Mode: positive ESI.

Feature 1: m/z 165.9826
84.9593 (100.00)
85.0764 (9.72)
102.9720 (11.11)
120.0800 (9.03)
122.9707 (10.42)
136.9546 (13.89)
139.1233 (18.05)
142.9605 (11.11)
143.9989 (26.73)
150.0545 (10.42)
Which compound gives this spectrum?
No formula scored well. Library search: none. Observed at 10.4 min.

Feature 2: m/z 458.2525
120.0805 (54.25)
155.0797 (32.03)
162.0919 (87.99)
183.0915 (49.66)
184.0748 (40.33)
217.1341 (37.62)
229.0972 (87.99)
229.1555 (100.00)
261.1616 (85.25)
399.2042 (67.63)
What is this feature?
No formula scored well. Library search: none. Observed at 2.9 min.

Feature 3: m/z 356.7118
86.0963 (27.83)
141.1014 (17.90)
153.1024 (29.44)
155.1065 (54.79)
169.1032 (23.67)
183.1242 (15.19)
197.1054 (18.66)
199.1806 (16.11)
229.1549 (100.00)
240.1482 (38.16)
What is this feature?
Low-mass fragments fit 86.0963 C5H12N+. No formula scored well. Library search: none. Observed at 2.7 min.

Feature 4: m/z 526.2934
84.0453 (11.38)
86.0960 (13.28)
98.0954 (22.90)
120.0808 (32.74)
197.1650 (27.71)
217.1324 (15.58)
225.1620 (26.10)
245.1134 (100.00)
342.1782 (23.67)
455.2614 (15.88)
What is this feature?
Low-mass fragments fit 120.0808 C8H10N+, 98.0954 C6H12N+, 86.0960 C5H12N+, 84.0453 C4H6NO+. No formula scored well. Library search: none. Observed at 3.0 min.

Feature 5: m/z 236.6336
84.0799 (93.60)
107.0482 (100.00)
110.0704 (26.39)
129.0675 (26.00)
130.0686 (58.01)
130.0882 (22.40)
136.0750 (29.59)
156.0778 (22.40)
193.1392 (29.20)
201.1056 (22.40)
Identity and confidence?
No formula scored well. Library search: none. Observed at 0.7 min.

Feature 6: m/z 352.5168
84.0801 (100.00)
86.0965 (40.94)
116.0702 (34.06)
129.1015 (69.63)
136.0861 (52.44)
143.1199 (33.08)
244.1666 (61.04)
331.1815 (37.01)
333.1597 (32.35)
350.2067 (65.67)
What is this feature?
Low-mass fragments fit 116.0702 C5H10NO2+, 86.0965 C5H12N+, 84.0801 C5H10N+. No formula scored well. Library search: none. Observed at 2.2 min.

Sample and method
Source: Candida dubliniensis
Instrument: maXis 4G
Medium: tryptic soy broth
Material: culture supernatant
Extract: solid-phase extraction, methanol eluate
Project: AMG Bloom Attack
Accession: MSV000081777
